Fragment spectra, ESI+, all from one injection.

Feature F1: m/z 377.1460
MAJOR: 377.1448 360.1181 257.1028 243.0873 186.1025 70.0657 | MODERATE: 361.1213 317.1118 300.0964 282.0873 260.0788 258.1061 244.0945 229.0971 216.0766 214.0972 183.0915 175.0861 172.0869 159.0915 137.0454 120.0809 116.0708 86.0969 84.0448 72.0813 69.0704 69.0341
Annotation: Likely Riboflavin, Cc1cc2nc3c(=O)[nH]c(=O)nc-3n(CC(O)C(O)C(O)CO)c2cc1C (C17H20N4O6, [M+H]+). Likely class: Pteridines and derivatives. Confidence 0.72. Retention time: 2.4 min.
Chance of each structure for C17H20N4O6 [M+H]+: Riboflavin, Cc1cc2nc3c(=O)[nH]c(=O)nc-3n(CC(O)C(O)C(O)CO)c2cc1C 0.72; Cc1cc(CC(O)C(O)C(O)CO)c2nc3[nH]c(=O)[nH]c(=O)c3nc2c1C 0.07; Cc1cc2nc(-c3nnco3)c(=O)n(CC(O)C(O)C(O)CO)c2cc1C 0.04; Cc1ccc2nc3c(=O)[nH]c(=O)nc-3n(CC(O)C(O)C(O)CO)c2c1C 0.03; not listed 0.14
Fragment ions: m/z 69.0341 C4H5O+; m/z 69.0704 C5H9+; m/z 70.0657 C4H8N+; m/z 72.0813 C4H10N+; m/z 84.0448 C4H6NO+; m/z 86.0969 C5H12N+; m/z 116.0708 C5H10NO2+; m/z 120.0809 C8H10N+; m/z 159.0915 C10H11N2+; m/z 172.0869 C10H10N3+; m/z 175.0861 C10H11N2O+; m/z 183.0915 C12H11N2+; m/z 186.1025 C11H12N3+; m/z 214.0972 C12H12N3O+; m/z 216.0766 C11H10N3O2+; m/z 229.0971 C13H13N2O2+; m/z 282.0873 C15H12N3O3+ (loss of C2H9NO3); m/z 360.1181 C17H18N3O6+ (loss of NH3); m/z 377.1448 precursor

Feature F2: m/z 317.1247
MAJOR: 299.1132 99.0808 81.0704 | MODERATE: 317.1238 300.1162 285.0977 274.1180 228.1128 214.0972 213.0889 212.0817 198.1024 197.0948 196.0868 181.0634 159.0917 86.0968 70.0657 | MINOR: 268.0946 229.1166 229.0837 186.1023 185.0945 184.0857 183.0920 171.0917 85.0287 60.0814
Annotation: Likely formula C15H16N4O4 ([M+H]+, ion C15H17N4O4+). This scan alone may not settle the call. Confidence 0.74. Retention time: 2.4 min.
Fragment ions: m/z 60.0814 C3H10N+; m/z 70.0657 C4H8N+; m/z 81.0704 C6H9+; m/z 85.0287 C4H5O2+; m/z 86.0968 C5H12N+; m/z 99.0808 C6H11O+; m/z 159.0917 C10H11N2+; m/z 183.0920 C12H11N2+; m/z 196.0868 C12H10N3+; m/z 198.1024 C12H12N3+; m/z 212.0817 C12H10N3O+; m/z 214.0972 C12H12N3O+; m/z 228.1128 C13H14N3O+ (loss of C2H3NO3); m/z 274.1180 C14H16N3O3+ (loss of HNCO); m/z 285.0977 C14H13N4O3+ (loss of CH4O); m/z 299.1132 C15H15N4O3+ (loss of H2O); m/z 317.1238 precursor

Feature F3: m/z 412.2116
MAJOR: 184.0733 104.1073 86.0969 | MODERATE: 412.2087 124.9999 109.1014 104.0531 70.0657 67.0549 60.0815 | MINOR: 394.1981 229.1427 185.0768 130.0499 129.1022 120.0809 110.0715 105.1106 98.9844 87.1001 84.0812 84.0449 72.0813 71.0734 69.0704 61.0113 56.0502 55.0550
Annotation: Tentatively the lipid LPC 9:1;O (C17H34NO8P, [M+H]+). Confidence 0.75. Retention time: 2.3 min.
Fragment ions: m/z 60.0815 C3H10N+; m/z 67.0549 C5H7+; m/z 70.0657 C4H8N+; m/z 84.0812 C5H10N+; m/z 86.0969 C5H12N+; m/z 104.1073 C5H14NO+; m/z 109.1014 C8H13+; m/z 124.9999 C2H6O4P+; m/z 184.0733 C5H15NO4P+; m/z 412.2087 precursor

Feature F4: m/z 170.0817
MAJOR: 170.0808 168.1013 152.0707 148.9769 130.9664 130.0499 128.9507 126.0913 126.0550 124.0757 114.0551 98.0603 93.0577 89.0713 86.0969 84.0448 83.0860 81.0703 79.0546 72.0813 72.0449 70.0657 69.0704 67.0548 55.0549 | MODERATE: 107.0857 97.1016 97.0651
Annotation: Tentative composition C8H12NO3+. Confidence 0.56. Retention time: 2.3 min.
Fragment ions: m/z 55.0549 C4H7+; m/z 67.0548 C5H7+; m/z 69.0704 C5H9+; m/z 70.0657 C4H8N+; m/z 72.0449 C3H6NO+ (loss of C5H6O2); m/z 72.0813 C4H10N+ (loss of C4H2O3); m/z 79.0546 C6H7+ (loss of C2H5NO3); m/z 81.0703 C6H9+ (loss of C2H3NO3); m/z 83.0860 C6H11+ (loss of C2HNO3); m/z 84.0448 C4H6NO+ (loss of C4H6O2); m/z 86.0969 C5H12N+ (loss of C3O3); m/z 93.0577 C6H7N+•; m/z 97.0651 C6H9O+ (loss of C2H3NO2); m/z 98.0603 C5H8NO+ (loss of C3H4O2); m/z 114.0551 C5H8NO2+ (loss of C3H4O); m/z 124.0757 C7H10NO+ (loss of CH2O2); m/z 126.0550 C6H8NO2+ (loss of C2H4O); m/z 126.0913 C7H12NO+ (loss of CO2); m/z 130.0499 C5H8NO3+ (loss of C3H4); m/z 152.0707 C8H10NO2+ (loss of H2O); m/z 170.0808 precursor

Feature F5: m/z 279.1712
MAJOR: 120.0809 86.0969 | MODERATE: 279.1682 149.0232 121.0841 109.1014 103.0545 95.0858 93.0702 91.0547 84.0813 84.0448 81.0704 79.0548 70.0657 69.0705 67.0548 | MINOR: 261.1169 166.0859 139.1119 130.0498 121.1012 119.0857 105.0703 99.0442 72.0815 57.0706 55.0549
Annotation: [M+H]+ of C15H22N2O3; a weak lead is H-Leu-Phe-OH, CC(C)CC(N)C(=O)NC(Cc1ccccc1)C(=O)O or something close to it. This scan alone may not settle the call. Confidence 0.52. Retention time: 2.3 min.
Chance of each structure for C15H22N2O3 [M+H]+: H-Leu-Phe-OH, CC(C)CC(N)C(=O)NC(Cc1ccccc1)C(=O)O 0.23; Phenylalanylisoleucine, CCC(C)C(NC(=O)C(N)Cc1ccccc1)C(=O)O 0.08; H-Ile-Phe, CCC(C)C(N)C(=O)NC(Cc1ccccc1)C(=O)O 0.06; not listed 0.63
Fragment ions: m/z 55.0549 C4H7+; m/z 67.0548 C5H7+; m/z 69.0705 C5H9+; m/z 70.0657 C4H8N+; m/z 79.0548 C6H7+; m/z 81.0704 C6H9+; m/z 84.0448 C4H6NO+; m/z 84.0813 C5H10N+; m/z 86.0969 C5H12N+; m/z 91.0547 C7H7+; m/z 93.0702 C7H9+; m/z 95.0858 C7H11+; m/z 103.0545 C8H7+; m/z 105.0703 C8H9+; m/z 109.1014 C8H13+; m/z 119.0857 C9H11+; m/z 120.0809 C8H10N+; m/z 149.0232 C8H5O3+; m/z 166.0859 C9H12NO2+; m/z 279.1682 precursor

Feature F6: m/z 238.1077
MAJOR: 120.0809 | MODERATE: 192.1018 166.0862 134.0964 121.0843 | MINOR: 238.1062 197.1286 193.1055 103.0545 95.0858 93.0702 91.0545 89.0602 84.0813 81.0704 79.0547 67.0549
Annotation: [M+H]+ of C12H15NO4; best candidate, uncertain: N-lactoyl-phenylalanine, CC(O)C(=O)NC(Cc1ccccc1)C(=O)O. Confidence 0.58. Retention time: 2.4 min.
Chance of each structure for C12H15NO4 [M+H]+: N-lactoyl-phenylalanine, CC(O)C(=O)NC(Cc1ccccc1)C(=O)O 0.58; 3-hydroxypropionyl phenylalanine, O=C(CCO)NC(Cc1ccccc1)C(=O)O 0.07; not listed 0.35
Fragment ions: m/z 120.0809 C8H10N+; m/z 134.0964 C9H12N+; m/z 166.0862 C9H12NO2+ (loss of C3H4O2); m/z 192.1018 C11H14NO2+ (loss of CH2O2); m/z 238.1062 precursor

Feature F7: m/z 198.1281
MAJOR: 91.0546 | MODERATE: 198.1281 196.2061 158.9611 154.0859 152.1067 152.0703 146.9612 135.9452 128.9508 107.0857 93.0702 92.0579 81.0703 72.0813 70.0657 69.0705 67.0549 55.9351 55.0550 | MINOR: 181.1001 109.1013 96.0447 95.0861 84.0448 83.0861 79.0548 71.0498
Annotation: Tentative composition C14H16N+. Confidence 0.80. Retention time: 2.4 min.
Fragment ions: m/z 55.0550 C4H7+; m/z 67.0549 C5H7+; m/z 69.0705 C5H9+; m/z 70.0657 C4H8N+; m/z 72.0813 C4H10N+; m/z 79.0548 C6H7+; m/z 81.0703 C6H9+; m/z 83.0861 C6H11+; m/z 91.0546 C7H7+; m/z 93.0702 C7H9+; m/z 95.0861 C7H11+; m/z 107.0857 C8H11+ (loss of C6H5N); m/z 109.1013 C8H13+ (loss of C6H3N); m/z 198.1281 precursor

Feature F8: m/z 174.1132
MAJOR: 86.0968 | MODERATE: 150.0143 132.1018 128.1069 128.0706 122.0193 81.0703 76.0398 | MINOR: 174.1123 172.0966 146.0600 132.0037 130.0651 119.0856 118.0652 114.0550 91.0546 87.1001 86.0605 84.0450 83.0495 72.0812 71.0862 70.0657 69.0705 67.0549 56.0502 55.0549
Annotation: [M+H]+ of C8H15NO3; a weak lead is N-acetyl-l-leucine, CC(=O)NC(CC(C)C)C(=O)O or something close to it. Confidence 0.60. Retention time: 2.3 min.
Chance of each structure for C8H15NO3 [M+H]+: N-acetyl-l-leucine, CC(=O)NC(CC(C)C)C(=O)O 0.60; N-Acetyl-allo-isoleucine, CCC(C)C(NC(C)=O)C(=O)O 0.06; N-acetyl-d-norleucine, CCCCC(NC(C)=O)C(=O)O 0.06; not listed 0.28
Fragment ions: m/z 69.0705 C5H9+; m/z 76.0398 C2H6NO2+ (loss of C6H10O); m/z 81.0703 C6H9+ (loss of C2H7NO3); m/z 86.0968 C5H12N+ (loss of C3H4O3); m/z 114.0550 C5H8NO2+ (loss of C3H8O); m/z 128.0706 C6H10NO2+ (loss of C2H6O); m/z 128.1069 C7H14NO+ (loss of CH2O2); m/z 132.1018 C6H14NO2+ (loss of C2H2O); m/z 174.1123 precursor

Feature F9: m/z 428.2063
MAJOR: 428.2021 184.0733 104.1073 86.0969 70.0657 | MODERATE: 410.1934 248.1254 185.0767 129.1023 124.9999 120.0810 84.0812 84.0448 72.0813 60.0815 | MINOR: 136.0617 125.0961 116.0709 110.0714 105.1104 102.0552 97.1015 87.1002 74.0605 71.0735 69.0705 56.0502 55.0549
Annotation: Probably LPC 9:1;O2, C17H34NO9P, as [M+H]+. Confidence 0.76. Retention time: 2.3 min.
Fragment ions: m/z 55.0549 C4H7+; m/z 60.0815 C3H10N+; m/z 70.0657 C4H8N+; m/z 72.0813 C4H10N+; m/z 84.0448 C4H6NO+; m/z 84.0812 C5H10N+; m/z 86.0969 C5H12N+; m/z 104.1073 C5H14NO+; m/z 120.0810 C8H10N+; m/z 124.9999 C2H6O4P+; m/z 184.0733 C5H15NO4P+; m/z 410.1934 C17H33NO8P+ (loss of H2O); m/z 428.2021 precursor

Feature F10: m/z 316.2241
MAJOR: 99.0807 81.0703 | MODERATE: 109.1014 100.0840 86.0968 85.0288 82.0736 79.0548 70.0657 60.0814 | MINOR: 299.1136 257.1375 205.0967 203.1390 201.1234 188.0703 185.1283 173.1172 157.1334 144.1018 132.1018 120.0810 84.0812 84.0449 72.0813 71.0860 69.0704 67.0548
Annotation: Likely formula C15H29N3O4 ([M+H]+, ion C15H30N3O4+). This scan alone may not settle the call. Confidence 0.83. Retention time: 2.3 min.
Fragment ions: m/z 60.0814 C3H10N+; m/z 70.0657 C4H8N+; m/z 79.0548 C6H7+; m/z 81.0703 C6H9+; m/z 84.0812 C5H10N+; m/z 85.0288 C4H5O2+; m/z 86.0968 C5H12N+; m/z 99.0807 C6H11O+; m/z 109.1014 C8H13+

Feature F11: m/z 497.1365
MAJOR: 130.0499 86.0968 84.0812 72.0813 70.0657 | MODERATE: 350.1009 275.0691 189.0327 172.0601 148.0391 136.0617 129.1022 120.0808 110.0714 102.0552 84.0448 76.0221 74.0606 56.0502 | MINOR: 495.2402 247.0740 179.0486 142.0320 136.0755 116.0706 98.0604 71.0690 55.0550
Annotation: Small ions: 130.0499 C5H8NO3+, 120.0808 C8H10N+, 110.0714 C5H8N3+, 102.0552 C4H8NO2+, 86.0968 C5H12N+, 84.0812 C5H10N+, 84.0448 C4H6NO+, 74.0606 C3H8NO+, 72.0813 C4H10N+, 70.0657 C4H8N+, 56.0502 C3H6N+. Commonly read as 86.0968 (leucine or isoleucine immonium), 84.0812 (lysine or pipecolate immonium), 84.0448 (glutamate or glutamine fragment), though other structures fit. Ranked ion formulas (unconfirmed): C25H25N2O7S+ 0.10. Retention time: 2.3 min.

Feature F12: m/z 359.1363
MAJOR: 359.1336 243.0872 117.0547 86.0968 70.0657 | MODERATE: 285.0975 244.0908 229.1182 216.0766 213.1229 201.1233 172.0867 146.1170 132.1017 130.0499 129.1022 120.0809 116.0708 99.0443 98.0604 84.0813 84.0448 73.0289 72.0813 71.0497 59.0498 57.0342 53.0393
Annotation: Tentative composition C17H19N4O5+. Another ion of the same compound would help confirm this. Confidence 0.52. Retention time: 2.3 min.
Fragment ions: m/z 53.0393 C4H5+; m/z 57.0342 C3H5O+; m/z 59.0498 C3H7O+; m/z 70.0657 C4H8N+; m/z 71.0497 C4H7O+; m/z 72.0813 C4H10N+; m/z 73.0289 C3H5O2+; m/z 84.0448 C4H6NO+; m/z 84.0813 C5H10N+; m/z 86.0968 C5H12N+; m/z 98.0604 C5H8NO+; m/z 99.0443 C5H7O2+; m/z 116.0708 C5H10NO2+; m/z 117.0547 C5H9O3+; m/z 120.0809 C8H10N+; m/z 129.1022 C6H13N2O+; m/z 130.0499 C5H8NO3+; m/z 172.0867 C10H10N3+; m/z 216.0766 C11H10N3O2+; m/z 243.0872 C12H11N4O2+; m/z 285.0975 C14H13N4O3+ (loss of C3H6O2); m/z 359.1336 precursor

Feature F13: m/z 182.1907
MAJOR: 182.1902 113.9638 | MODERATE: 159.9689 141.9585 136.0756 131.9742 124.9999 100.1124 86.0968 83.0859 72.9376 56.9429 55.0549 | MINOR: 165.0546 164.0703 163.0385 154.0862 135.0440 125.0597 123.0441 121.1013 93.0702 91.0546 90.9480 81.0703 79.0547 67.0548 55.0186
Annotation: The ion is C12H24N+. Retention time: 2.4 min.

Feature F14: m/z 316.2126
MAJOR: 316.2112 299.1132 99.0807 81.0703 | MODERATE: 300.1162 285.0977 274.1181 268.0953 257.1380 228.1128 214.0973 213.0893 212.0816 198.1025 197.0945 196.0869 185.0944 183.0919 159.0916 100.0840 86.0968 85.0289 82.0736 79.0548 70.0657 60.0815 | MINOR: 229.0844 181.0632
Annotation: Tentative composition C16H30NO5+. This scan alone may not settle the call. Retention time: 2.3 min.

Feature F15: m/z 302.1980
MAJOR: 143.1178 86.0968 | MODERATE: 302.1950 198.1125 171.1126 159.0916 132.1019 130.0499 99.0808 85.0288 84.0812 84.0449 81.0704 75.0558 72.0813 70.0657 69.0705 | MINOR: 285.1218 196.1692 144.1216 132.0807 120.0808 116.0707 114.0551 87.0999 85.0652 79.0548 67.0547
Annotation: Small ions: 159.0916 C10H11N2+, 130.0499 C5H8NO3+, 99.0808 C6H11O+, 86.0968 C5H12N+, 85.0288 C4H5O2+, 84.0812 C5H10N+, 84.0449 C4H6NO+, 81.0704 C6H9+, 75.0558 C2H7N2O+, 72.0813 C4H10N+, 70.0657 C4H8N+, 69.0705 C5H9+. Commonly read as 86.0968 (leucine or isoleucine immonium), 84.0812 (lysine or pipecolate immonium), 84.0449 (glutamate or glutamine fragment), though other structures fit. Retention time: 2.3 min.

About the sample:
Organism or sample type: Mus musculus
MS platform: Q Exactive Plus
Treatment: infected, benznidazole
Time: 17 days after infection
Health: acute Chagas disease
Strain: C3H/HeJ
Method: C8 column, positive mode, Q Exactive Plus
Material: liver
Title: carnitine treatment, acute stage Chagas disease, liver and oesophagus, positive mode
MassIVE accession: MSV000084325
